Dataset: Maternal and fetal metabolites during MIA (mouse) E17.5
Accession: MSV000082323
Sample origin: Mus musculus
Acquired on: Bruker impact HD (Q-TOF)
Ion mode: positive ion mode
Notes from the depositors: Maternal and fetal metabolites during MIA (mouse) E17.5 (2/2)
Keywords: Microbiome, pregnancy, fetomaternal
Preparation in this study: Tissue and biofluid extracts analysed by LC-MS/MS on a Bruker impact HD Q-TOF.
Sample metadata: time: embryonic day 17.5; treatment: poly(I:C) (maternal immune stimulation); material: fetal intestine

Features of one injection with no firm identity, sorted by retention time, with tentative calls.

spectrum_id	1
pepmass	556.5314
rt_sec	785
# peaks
95.0875 ... 39
252.2683 ... 93 C17H34N+
256.2622 ... 46 C16H34NO+
264.2677 ... 123 C18H34N+
265.2724 ... 40
270.2278 ... 33
270.2799 ... 33 C17H36NO+
282.2802 ... 166 C18H36NO+
283.2796 ... 48
300.2907 ... 209 C18H38NO2+
301.2948 ... 105
318.3006 ... 60 C18H40NO3+
320.3106 ... 37
520.5059 ... 78
521.5044 ... 55
536.5058 ... 62
538.5174 ... 344 C34H68NO3+ (H2O lost)
539.5153 ... 67
553.3510 ... 48
554.3483 ... 41
554.4393 ... 54
556.5329 ... 999 C34H70NO4+ (precursor)
//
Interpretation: Likely the lipid Cer 34:0;O3 (C34H69NO4, [M+H]+).

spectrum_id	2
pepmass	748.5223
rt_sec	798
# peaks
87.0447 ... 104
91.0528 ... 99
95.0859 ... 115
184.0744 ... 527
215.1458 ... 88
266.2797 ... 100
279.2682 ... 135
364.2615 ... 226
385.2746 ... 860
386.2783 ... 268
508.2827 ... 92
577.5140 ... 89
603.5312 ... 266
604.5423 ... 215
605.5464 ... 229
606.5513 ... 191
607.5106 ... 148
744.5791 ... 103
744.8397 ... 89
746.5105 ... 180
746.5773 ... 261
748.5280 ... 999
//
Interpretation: Fragments with one fitting formula: 95.0859 C7H11+, 87.0447 C4H7O2+. Ranked ion formulas (unconfirmed): C41H76NNaO7P+ (83% of fragment height).

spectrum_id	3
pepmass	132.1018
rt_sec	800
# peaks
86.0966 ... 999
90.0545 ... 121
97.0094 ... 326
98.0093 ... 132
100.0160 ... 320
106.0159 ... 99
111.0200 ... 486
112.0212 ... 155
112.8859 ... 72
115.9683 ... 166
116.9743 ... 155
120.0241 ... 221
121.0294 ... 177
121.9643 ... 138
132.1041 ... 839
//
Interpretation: Neutral losses: C3H6 to 90.0545, CH2O2 to 86.0966. Fragments with one fitting formula: 90.0545 C3H8NO2+, 86.0966 C5H12N+.

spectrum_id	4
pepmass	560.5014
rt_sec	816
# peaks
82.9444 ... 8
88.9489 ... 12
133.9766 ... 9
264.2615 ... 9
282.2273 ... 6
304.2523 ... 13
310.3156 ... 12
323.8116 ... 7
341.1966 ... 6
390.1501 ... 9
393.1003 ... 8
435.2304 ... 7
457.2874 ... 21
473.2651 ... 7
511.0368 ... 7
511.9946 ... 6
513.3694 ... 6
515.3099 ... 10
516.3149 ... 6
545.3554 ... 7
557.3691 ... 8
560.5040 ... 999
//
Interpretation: Composition C34H67NNaO3+; not identified further. Another ion of the same compound would help confirm this.

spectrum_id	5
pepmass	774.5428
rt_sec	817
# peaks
87.0437 ... 115 C4H7O2+
129.0696 ... 170 C10H9+
184.0738 ... 719 C5H15NO4P+
195.0027 ... 274
258.1624 ... 167
287.2697 ... 126
385.2730 ... 785
386.2771 ... 126
390.2794 ... 354
391.2810 ... 112
417.2410 ... 132
560.5018 ... 118
577.5225 ... 123
608.5064 ... 148
629.5522 ... 307 C41H73O4+
630.5573 ... 211 C41H74O4+•
631.5715 ... 148 C44H73NO+•
633.5255 ... 211 C43H69O3+
634.5256 ... 129
771.5115 ... 412
772.5243 ... 112
774.5455 ... 999 C45H77NO7P+ (precursor)
//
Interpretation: Ion formula probably C45H77NO7P+.

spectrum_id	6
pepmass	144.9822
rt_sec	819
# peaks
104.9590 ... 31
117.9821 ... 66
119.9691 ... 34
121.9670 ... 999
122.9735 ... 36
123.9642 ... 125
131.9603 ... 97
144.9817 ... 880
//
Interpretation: Likely inorganic or metal-containing ion.

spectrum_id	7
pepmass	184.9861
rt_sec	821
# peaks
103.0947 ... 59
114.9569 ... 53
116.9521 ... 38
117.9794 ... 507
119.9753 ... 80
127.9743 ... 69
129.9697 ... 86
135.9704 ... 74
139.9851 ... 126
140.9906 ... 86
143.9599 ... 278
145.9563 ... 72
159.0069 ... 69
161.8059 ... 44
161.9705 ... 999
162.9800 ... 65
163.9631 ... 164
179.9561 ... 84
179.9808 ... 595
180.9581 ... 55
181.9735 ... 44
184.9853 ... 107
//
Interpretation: Likely inorganic or metal-containing ion.

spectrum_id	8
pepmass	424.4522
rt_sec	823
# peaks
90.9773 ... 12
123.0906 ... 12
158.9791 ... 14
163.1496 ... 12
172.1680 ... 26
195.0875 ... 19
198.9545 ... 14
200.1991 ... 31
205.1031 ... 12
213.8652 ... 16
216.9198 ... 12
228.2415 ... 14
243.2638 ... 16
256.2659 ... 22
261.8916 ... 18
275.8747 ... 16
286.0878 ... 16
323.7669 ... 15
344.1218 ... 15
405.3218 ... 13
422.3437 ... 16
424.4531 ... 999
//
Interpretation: Ion formula probably C28H58NO+.
